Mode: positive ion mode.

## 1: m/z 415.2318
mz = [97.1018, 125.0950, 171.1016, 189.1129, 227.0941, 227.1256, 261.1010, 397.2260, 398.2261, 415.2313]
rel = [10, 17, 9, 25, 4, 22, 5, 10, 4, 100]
annotation = ["C7H13+", "C8H13O+", "C9H15O3+", "C9H17O4+", "", "C12H19O4+ (loss of C9H16O4)", "", "C21H33O7+ (loss of H2O)", "", "C21H35O8+ precursor"]
-> Best ion formula, uncertain: C21H35O8+. Eluted at 4.3 min.

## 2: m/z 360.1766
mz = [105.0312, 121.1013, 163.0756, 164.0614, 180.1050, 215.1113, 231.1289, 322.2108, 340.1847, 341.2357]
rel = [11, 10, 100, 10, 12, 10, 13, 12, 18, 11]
annotation = ["", "C9H13+", "C10H11O2+ (loss of C10H15NO3)", "", "", "", "", "", "", ""]
-> Best ion formula, uncertain: C20H26NO5+. This scan alone may not settle the call. (p = 0.85). Eluted at 4.7 min.

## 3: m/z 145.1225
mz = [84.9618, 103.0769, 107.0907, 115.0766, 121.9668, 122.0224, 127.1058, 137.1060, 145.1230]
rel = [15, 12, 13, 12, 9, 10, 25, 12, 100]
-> Best ion formula, uncertain: C8H17O2+. Eluted at 4.4 min.

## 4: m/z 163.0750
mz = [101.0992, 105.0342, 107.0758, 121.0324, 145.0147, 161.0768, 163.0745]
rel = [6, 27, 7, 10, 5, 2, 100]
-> Ion formula C10H11O2+; adduct and structure open. This scan alone may not settle the call. Eluted at 4.6 min.

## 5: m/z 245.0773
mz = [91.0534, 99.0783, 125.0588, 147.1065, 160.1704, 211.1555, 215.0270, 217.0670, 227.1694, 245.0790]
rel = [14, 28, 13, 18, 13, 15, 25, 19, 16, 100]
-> Best ion formula, uncertain: C12H14NaO4+. Another ion of the same compound would help confirm this. Much of the strong signal is not assigned to this ion. Eluted at 4.7 min.

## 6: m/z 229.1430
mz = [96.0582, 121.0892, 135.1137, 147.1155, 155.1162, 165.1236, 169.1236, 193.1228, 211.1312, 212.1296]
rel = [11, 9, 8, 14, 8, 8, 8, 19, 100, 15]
annotation = ["", "", "", "C11H15+ (loss of CH6O4)", "", "", "C10H17O2+ (loss of C2H4O2)", "C12H17O2+ (loss of 2 H2O)", "C12H19O3+ (loss of H2O)", ""]
-> Best ion formula, uncertain: C12H21O4+. (p = 0.70). Eluted at 4.4 min.

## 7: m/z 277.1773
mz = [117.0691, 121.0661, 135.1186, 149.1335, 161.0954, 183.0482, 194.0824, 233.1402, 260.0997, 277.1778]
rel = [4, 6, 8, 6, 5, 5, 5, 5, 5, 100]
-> Best ion formula, uncertain: C15H26NaO3+. This scan alone may not settle the call. Eluted at 4.7 min.

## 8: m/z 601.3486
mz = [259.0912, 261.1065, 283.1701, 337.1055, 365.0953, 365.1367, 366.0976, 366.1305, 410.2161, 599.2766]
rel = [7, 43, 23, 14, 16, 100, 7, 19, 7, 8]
annotation = ["", "", "C19H23O2+", "C20H17O5+", "", "C22H21O5+", "", "", "", ""]
-> Best ion formula, uncertain: C38H49O6+. This scan alone may not settle the call. (p = 0.76). Eluted at 4.4 min.
Ranked candidates for C19H24O3 [2M+H]+: Centrolobol, Oc1ccc(CCCCC(O)CCc2ccc(O)cc2)cc1, p=0.30; none of these, p=0.70

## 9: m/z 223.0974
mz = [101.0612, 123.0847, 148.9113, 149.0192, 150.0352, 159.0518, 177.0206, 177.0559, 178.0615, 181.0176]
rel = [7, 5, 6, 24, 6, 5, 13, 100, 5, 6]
annotation = ["C5H9O2+ (loss of C7H6O2)", "", "", "", "", "", "", "C10H9O3+ (loss of C2H6O)", "", ""]
-> Likely Diethyl phthalate, CCOC(=O)c1ccccc1C(=O)OCC (C12H14O4, [M+H]+). (p = 0.70). Eluted at 4.7 min.
Ranked candidates for C12H14O4 [M+H]+: Diethyl phthalate, CCOC(=O)c1ccccc1C(=O)OCC, p=0.70; 2,2-diethoxy-1-benzofuran-3-one, CCOC1(OCC)Oc2ccccc2C1=O, p=0.06; none of these, p=0.24

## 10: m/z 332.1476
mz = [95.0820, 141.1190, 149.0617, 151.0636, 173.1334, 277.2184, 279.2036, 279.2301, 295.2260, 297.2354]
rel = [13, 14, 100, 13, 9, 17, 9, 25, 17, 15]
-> Best ion formula, uncertain: C18H22NO5+. This scan alone may not settle the call. Much of the strong signal is not assigned to this ion. Eluted at 4.8 min.

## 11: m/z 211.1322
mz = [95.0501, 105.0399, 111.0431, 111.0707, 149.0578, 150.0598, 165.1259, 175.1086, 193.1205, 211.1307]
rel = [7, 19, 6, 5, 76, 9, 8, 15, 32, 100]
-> Best ion formula, uncertain: C12H19O3+. Eluted at 4.4 min.

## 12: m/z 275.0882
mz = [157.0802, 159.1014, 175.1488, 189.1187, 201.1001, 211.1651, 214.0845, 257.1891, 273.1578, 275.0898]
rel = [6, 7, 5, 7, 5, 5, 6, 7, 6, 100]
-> Ion formula C13H16NaO5+; adduct and structure open. Another ion of the same compound would help confirm this. Eluted at 4.2 min.

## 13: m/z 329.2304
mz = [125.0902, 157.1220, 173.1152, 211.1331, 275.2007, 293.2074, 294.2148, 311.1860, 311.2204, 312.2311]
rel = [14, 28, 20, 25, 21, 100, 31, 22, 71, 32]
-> Ion formula C18H33O5+; adduct and structure open. This scan alone may not settle the call. Eluted at 4.4 min.

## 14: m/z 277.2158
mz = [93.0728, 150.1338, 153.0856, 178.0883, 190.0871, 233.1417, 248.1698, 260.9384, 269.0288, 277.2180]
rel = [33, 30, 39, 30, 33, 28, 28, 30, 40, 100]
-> Best ion formula, uncertain: C18H29O2+. This scan alone may not settle the call. Much of the strong signal is not assigned to this ion. Eluted at 4.4 min.

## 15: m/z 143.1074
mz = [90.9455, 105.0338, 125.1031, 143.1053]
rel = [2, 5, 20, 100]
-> Best ion formula, uncertain: C8H15O2+. This scan alone may not settle the call. Eluted at 4.4 min.

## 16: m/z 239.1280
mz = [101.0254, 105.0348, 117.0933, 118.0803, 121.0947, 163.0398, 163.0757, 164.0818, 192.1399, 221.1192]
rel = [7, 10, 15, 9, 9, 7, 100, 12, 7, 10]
annotation = ["", "C7H5O+ (loss of C6H14O3)", "", "", "", "", "C10H11O2+ (loss of C3H8O2)", "", "", "C13H17O3+ (loss of H2O)"]
-> Likely formula C13H18O4 ([M+H]+, ion C13H19O4+). Likely class: Benzene and substituted derivatives. This scan alone may not settle the call. (p = 0.84). Eluted at 4.6 min.
Ranked candidates for C13H18O4 [M+H]+: 1-(2-hydroxypropoxy)propan-2-yl benzoate, CC(O)COCC(C)OC(=O)c1ccccc1, p=0.29; 1-(1-hydroxypropan-2-yloxy)propan-2-yl benzoate, CC(CO)OCC(C)OC(=O)c1ccccc1, p=0.06; none of these, p=0.65

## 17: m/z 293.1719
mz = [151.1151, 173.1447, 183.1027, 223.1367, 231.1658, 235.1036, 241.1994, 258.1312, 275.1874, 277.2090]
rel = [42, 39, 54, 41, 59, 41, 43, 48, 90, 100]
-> Best ion formula, uncertain: C17H25O4+. This scan alone may not settle the call. Much of the strong signal is not assigned to this ion. Eluted at 4.5 min.

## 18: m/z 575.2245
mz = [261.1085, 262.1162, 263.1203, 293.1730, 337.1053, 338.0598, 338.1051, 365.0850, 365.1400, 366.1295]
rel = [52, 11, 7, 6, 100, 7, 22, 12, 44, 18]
annotation = ["C13H18NaO4+", "", "", "", "", "", "", "", "", ""]
-> Likely formula C31H36O9 ([M+Na]+, ion C31H36NaO9+). This scan alone may not settle the call. (p = 0.71). Eluted at 4.7 min.

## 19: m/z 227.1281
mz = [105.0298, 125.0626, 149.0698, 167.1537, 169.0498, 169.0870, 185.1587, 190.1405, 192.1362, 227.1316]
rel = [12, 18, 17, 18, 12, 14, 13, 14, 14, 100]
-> Formula: undetermined. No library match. Eluted at 4.3 min.

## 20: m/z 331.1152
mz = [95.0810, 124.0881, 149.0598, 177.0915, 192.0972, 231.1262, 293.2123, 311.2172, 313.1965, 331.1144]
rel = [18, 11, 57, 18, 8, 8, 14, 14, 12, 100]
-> Best ion formula, uncertain: C18H19O6+. This scan alone may not settle the call. Eluted at 4.3 min.

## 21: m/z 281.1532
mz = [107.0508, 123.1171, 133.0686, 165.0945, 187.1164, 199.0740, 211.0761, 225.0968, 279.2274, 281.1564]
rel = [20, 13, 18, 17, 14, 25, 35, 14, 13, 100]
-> Best ion formula, uncertain: C19H21O2+. Eluted at 4.6 min.

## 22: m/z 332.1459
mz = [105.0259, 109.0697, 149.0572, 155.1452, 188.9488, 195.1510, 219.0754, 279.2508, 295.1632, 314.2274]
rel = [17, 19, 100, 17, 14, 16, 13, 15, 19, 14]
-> Ion formula C18H22NO5+; adduct and structure open. This scan alone may not settle the call. Eluted at 4.2 min.

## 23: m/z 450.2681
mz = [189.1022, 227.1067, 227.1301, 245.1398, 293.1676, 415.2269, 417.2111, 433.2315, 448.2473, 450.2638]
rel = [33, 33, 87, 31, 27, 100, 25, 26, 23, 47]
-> Ion formula C21H40NO9+; adduct and structure open. This scan alone may not settle the call. Eluted at 4.3 min.

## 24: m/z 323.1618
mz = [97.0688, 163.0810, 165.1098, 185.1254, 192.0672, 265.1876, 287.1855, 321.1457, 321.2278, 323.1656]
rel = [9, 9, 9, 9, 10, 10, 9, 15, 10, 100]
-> Neutral losses: HCl to 287.1855. Formula: undetermined. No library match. Eluted at 4.3 min.

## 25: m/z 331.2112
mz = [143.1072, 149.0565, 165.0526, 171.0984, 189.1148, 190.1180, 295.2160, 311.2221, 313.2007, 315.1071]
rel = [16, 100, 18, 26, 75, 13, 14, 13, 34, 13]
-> Ion formula C17H31O6+; adduct and structure open. This scan alone may not settle the call. Much of the strong signal is not assigned to this ion. Eluted at 4.7 min.

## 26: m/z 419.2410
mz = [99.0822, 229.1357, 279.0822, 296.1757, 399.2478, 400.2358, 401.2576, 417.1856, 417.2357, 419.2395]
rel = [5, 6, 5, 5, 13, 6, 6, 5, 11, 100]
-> By mass alone: 99.0822 C6H11O+. Formula: undetermined. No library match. Eluted at 4.7 min.

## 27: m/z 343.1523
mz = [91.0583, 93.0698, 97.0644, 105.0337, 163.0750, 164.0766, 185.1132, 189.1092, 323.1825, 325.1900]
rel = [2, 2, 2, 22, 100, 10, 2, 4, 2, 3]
annotation = ["", "", "", "C7H5O+", "C10H11O2+ (loss of C10H12O3)", "", "", "", "", ""]
-> [M+H]+ of C20H22O5; best candidate, uncertain: Di(propylene glycol) dibenzoate, CC(COCC(C)OC(=O)c1ccccc1)OC(=O)c1ccccc1. This scan alone may not settle the call. (p = 0.59). Eluted at 4.2 min.
Ranked candidates for C20H22O5 [M+H]+: Di(propylene glycol) dibenzoate, CC(COCC(C)OC(=O)c1ccccc1)OC(=O)c1ccccc1, p=0.59; 2-(2-benzoyloxypropoxy)propyl benzoate, CC(COC(=O)c1ccccc1)OCC(C)OC(=O)c1ccccc1, p=0.03; none of these, p=0.38

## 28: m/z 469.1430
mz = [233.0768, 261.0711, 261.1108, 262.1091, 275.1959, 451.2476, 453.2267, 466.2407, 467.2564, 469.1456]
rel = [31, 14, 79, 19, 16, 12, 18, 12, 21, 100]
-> Best ion formula, uncertain: C23H26NaO9+. Another ion of the same compound would help confirm this. Eluted at 4.6 min.

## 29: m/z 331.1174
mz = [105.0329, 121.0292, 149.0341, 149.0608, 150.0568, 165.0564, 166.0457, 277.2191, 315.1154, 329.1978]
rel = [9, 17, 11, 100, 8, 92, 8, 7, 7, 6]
annotation = ["C7H5O+", "C7H5O2+", "", "C9H9O2+ (loss of C9H10O4)", "", "C9H9O3+ (loss of C9H10O3)", "", "", "", ""]
-> Likely formula C18H18O6 ([M+H]+, ion C18H19O6+). (p = 0.81). Eluted at 4.6 min.
Ranked candidates for C18H18O6 [M+H]+: [4-(2-hydroxyethoxycarbonyl)phenyl] 4-ethoxybenzoate, CCOc1ccc(C(=O)Oc2ccc(C(=O)OCCO)cc2)cc1, p=0.19; none of these, p=0.81

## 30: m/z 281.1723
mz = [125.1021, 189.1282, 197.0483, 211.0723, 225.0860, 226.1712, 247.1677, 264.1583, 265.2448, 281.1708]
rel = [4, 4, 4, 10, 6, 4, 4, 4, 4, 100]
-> Formula: undetermined. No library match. Eluted at 4.5 min.

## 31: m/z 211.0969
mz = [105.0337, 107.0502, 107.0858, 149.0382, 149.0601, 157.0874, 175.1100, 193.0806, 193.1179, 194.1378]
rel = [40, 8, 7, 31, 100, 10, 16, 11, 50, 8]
annotation = ["C7H5O+ (loss of C4H10O3)", "C7H7O+ (loss of C4H8O3)", "C8H11+ (loss of C3H4O4)", "", "C9H9O2+ (loss of C2H6O2)", "C8H13O3+ (loss of C3H2O)", "", "", "", ""]
-> Best ion formula, uncertain: C11H15O4+. (p = 0.57). Eluted at 4.4 min.
Ranked candidates for C11H14O4 [M+H]+: 2-(2-Hydroxyethoxy)ethyl benzoate, O=C(OCCOCCO)c1ccccc1, p=0.20; none of these, p=0.80

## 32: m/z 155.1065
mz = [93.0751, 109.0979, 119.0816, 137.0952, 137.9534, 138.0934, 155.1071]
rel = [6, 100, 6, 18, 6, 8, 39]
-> Ion formula C9H15O2+; adduct and structure open. This scan alone may not settle the call. Eluted at 4.3 min.

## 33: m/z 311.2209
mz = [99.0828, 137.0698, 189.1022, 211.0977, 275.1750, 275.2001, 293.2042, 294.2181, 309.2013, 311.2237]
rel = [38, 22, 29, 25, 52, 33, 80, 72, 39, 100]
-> Ion formula C18H31O4+; adduct and structure open. This scan alone may not settle the call. Much of the strong signal is not assigned to this ion. Eluted at 4.4 min.

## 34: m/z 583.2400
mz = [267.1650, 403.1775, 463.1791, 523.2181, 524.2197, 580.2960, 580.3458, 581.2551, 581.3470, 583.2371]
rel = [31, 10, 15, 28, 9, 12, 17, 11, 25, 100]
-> Neutral losses: C2H4O2 to 523.2181, C6H12O6 to 403.1775. Formula: undetermined. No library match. Eluted at 4.5 min.

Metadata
Source: Homo sapiens
Acquired on: maXis
Extract: 80% methanol
Method: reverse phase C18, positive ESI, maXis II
Clinical group: deceased
Treatment: decomposition of donor body outdoors
Material: skin swab
Project: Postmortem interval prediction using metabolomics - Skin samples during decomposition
